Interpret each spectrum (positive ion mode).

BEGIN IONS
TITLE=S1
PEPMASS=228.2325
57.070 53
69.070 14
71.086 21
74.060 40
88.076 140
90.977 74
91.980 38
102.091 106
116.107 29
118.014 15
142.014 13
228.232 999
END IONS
Likely Tetradecanamide, CCCCCCCCCCCCCC(N)=O or a close isomer (C14H29NO, [M+H]+). Likely class: Fatty Acyls. It comes off at 6.9 min.
Structure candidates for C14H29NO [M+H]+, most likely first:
- Tetradecanamide, CCCCCCCCCCCCCC(N)=O 88%
- not listed 12%
Assigned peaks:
- m/z 228.232 C14H30NO+ (precursor)
- m/z 116.107 C6H14NO+
- m/z 102.091 C5H12NO+
- m/z 88.076 C4H10NO+
- m/z 74.060 C3H8NO+
- m/z 71.086 C5H11+
- m/z 69.070 C5H9+
- m/z 57.070 C4H9+

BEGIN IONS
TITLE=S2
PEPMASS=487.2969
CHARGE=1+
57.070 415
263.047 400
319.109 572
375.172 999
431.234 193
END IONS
[M+H]+ of C29H43O4P; best candidate, uncertain: CC(C)(C)c1cc2c(c(C(C)(C)C)c1)OP(=O)(O)Oc1c(cc(C(C)(C)C)cc1C(C)(C)C)C2. Likely class: Organic phosphoric acids and derivatives. It comes off at 7.3 min.
Structure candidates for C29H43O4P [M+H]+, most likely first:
- CC(C)(C)c1cc2c(c(C(C)(C)C)c1)OP(=O)(O)Oc1c(cc(C(C)(C)C)cc1C(C)(C)C)C2 53%
- CC(C)(C)c1ccc2c(C(C)(C)C)c1Cc1c(C(C)(C)C)ccc(c1C(C)(C)C)OP(=O)(O)O2 4%
- COP1(=O)Oc2c(cc(C(C)(C)C)cc2C(C)(C)C)-c2cc(C(C)(C)C)cc(C(C)(C)C)c2O1 4%
- CC(C)(C)c1cc2c(c(C(C)(C)C)c1)Cc1c(cc(C(C)(C)C)cc1C(C)(C)C)OP(=O)(O)O2 4%
- not listed 35%
Assigned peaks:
- m/z 431.234 C25H36O4P+ loss of C4H8
- m/z 375.172 C21H28O4P+
- m/z 319.109 C17H20O4P+
- m/z 263.047 C13H12O4P+
- m/z 57.070 C4H9+

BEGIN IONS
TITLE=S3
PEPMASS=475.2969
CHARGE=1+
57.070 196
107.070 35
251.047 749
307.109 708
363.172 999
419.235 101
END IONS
[M+H]+ of C28H43O4P; best candidate, uncertain: bis(2,4-ditert-butylphenyl) hydrogen phosphate, CC(C)(C)c1ccc(OP(=O)(O)Oc2ccc(C(C)(C)C)cc2C(C)(C)C)c(C(C)(C)C)c1. Likely class: Organic phosphoric acids and derivatives. It comes off at 7.5 min.
Structure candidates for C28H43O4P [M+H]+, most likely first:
- bis(2,4-ditert-butylphenyl) hydrogen phosphate, CC(C)(C)c1ccc(OP(=O)(O)Oc2ccc(C(C)(C)C)cc2C(C)(C)C)c(C(C)(C)C)c1 58%
- not listed 42%
Assigned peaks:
- m/z 419.235 C24H36O4P+ loss of C4H8
- m/z 363.172 C20H28O4P+
- m/z 307.109 C16H20O4P+
- m/z 251.047 C12H12O4P+
- m/z 57.070 C4H9+

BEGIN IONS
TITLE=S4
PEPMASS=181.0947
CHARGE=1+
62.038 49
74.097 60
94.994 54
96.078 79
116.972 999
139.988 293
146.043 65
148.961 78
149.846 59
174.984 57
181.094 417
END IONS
Best ion formula, uncertain: C7H14N2NaO2+. Some main peaks are unassigned, so the spectrum may be mixed. It comes off at 7.8 min.

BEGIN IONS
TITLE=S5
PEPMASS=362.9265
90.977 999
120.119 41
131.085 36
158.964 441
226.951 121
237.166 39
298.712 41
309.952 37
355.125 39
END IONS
Probably not a sample metabolite as such: salt cluster ion, C5H5O10Na6+. It comes off at 7.0 min.

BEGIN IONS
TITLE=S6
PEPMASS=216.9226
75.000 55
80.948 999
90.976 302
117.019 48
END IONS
Likely inorganic or metal-containing ion. It comes off at 7.2 min.

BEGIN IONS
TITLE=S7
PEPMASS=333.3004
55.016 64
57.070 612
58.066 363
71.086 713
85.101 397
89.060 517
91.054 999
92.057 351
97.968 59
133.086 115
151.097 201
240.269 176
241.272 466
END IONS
Tentatively 2-[2-(2-tridecoxyethoxy)ethoxy]ethanol, CCCCCCCCCCCCCOCCOCCOCCO or a related isomer (C19H40O4, [M+H]+). Likely class: Organooxygen compounds. It comes off at 7.1 min.
Structure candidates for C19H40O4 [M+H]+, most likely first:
- 2-[2-(2-tridecoxyethoxy)ethoxy]ethanol, CCCCCCCCCCCCCOCCOCCOCCO 56%
- 2-[2-[2-(11-methyldodecoxy)ethoxy]ethoxy]ethanol, CC(C)CCCCCCCCCCOCCOCCOCCO 6%
- not listed 38%
Assigned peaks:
- m/z 151.097 C6H15O4+
- m/z 91.054 C7H7+
- m/z 85.101 C6H13+
- m/z 71.086 C5H11+
- m/z 57.070 C4H9+

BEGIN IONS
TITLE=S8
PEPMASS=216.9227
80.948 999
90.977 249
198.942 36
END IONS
Probably not a sample metabolite as such: salt cluster ion, C2O2ClF3Na3+. A better scan would help confirm this. It comes off at 7.7 min.

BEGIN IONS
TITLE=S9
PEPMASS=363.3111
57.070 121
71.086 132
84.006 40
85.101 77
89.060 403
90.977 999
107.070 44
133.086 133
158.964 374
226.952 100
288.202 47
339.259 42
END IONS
Best ion formula, uncertain: C20H43O5+. Some main peaks are unassigned, so the spectrum may be mixed. It comes off at 7.2 min.

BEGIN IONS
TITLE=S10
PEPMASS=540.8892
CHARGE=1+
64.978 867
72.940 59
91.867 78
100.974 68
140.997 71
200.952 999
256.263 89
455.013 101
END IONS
Likely inorganic or metal-containing ion. It comes off at 7.2 min.

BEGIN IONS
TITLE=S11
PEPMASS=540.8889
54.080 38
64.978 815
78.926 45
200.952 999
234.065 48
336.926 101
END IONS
Likely inorganic or metal-containing ion. It comes off at 7.9 min.

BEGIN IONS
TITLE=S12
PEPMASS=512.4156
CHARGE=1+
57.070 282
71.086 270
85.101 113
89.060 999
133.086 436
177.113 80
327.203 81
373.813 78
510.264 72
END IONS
Tentatively Dodecylheptaglycol, CCCCCCCCCCCCOCCOCCOCCOCCOCCOCCOCCO or a related isomer (C26H54O8, [M+NH4]+). Likely class: Organooxygen compounds. It comes off at 7.1 min.
Structure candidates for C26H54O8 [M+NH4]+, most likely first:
- Dodecylheptaglycol, CCCCCCCCCCCCOCCOCCOCCOCCOCCOCCOCCO 52%
- not listed 48%
Assigned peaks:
- m/z 177.113 C8H17O4+
- m/z 133.086 C6H13O3+
- m/z 89.060 C4H9O2+
- m/z 85.101 C6H13+
- m/z 71.086 C5H11+
- m/z 57.070 C4H9+

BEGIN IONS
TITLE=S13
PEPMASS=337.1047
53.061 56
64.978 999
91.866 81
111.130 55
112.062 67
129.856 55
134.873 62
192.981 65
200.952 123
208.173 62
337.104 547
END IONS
Best ion formula, uncertain: C18H18NaO5+. A better scan would help confirm this. Some main peaks are unassigned, so the spectrum may be mixed. It comes off at 7.1 min.

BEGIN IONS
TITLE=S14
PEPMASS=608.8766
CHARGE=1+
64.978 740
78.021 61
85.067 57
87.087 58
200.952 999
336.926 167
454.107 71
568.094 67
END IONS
Likely inorganic or metal-containing ion. It comes off at 7.6 min.

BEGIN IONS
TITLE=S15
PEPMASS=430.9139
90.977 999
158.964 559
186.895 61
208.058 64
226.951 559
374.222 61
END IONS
Probably not a sample metabolite as such: salt cluster ion, C6H6O12Na7+. It comes off at 6.8 min.

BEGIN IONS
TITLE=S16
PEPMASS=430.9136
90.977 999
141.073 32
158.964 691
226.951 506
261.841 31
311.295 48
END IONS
Probably not a sample metabolite as such: salt cluster ion, C6H6O12Na7+. It comes off at 7.5 min.

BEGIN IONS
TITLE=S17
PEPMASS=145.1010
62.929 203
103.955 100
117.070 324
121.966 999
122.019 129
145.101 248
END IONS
Composition C11H13+; not identified further. A better scan would help confirm this. Some main peaks are unassigned, so the spectrum may be mixed. It comes off at 7.4 min.

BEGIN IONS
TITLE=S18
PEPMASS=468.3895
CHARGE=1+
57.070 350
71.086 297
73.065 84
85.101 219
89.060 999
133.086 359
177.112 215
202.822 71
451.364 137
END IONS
Tentatively Hexaethylene glycol monododecyl ether, CCCCCCCCCCCCOCCOCCOCCOCCOCCOCCO or a related isomer (C24H50O7, [M+NH4]+). Likely class: Organooxygen compounds. It comes off at 7.1 min.
Structure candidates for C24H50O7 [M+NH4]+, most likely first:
- Hexaethylene glycol monododecyl ether, CCCCCCCCCCCCOCCOCCOCCOCCOCCOCCO 56%
- not listed 44%
Assigned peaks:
- m/z 451.364 C24H51O7+ loss of NH3
- m/z 85.101 C6H13+
- m/z 73.065 C4H9O+
- m/z 71.086 C5H11+
- m/z 57.070 C4H9+

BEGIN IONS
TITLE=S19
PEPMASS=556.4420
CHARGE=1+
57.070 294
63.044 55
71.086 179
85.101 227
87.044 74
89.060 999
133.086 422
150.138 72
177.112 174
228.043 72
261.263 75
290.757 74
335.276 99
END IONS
Likely Octaethylene glycol monododecyl ether, CCCCCCCCCCCCOCCOCCOCCOCCOCCOCCOCCOCCO or a close isomer (C28H58O9, [M+NH4]+). It comes off at 7.1 min.
Structure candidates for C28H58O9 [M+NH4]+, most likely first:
- Octaethylene glycol monododecyl ether, CCCCCCCCCCCCOCCOCCOCCOCCOCCOCCOCCOCCO 73%
- not listed 27%
Assigned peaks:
- m/z 177.112 C8H17O4+
- m/z 133.086 C6H13O3+
- m/z 89.060 C4H9O2+
- m/z 87.044 C4H7O2+
- m/z 85.101 C6H13+
- m/z 71.086 C5H11+
- m/z 63.044 C2H7O2+
- m/z 57.070 C4H9+

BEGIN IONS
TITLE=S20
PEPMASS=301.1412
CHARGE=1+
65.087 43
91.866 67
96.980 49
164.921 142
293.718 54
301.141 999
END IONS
Best ion formula, uncertain: C16H22NaO4+. A better scan would help confirm this. It comes off at 6.7 min.

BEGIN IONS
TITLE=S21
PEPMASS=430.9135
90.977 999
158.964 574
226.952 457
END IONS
Probably not a sample metabolite as such: salt cluster ion, C6H6O12Na7+. It comes off at 7.9 min.

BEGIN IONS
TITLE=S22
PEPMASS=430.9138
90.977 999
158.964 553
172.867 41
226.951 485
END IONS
Probably not a sample metabolite as such: salt cluster ion, C6H6O12Na7+. It comes off at 7.2 min.

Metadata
Mass spectrometer: Q Exactive
Sample: run type: blank; method: C18 reversed-phase, positive mode, Q Exactive DDA
Dataset: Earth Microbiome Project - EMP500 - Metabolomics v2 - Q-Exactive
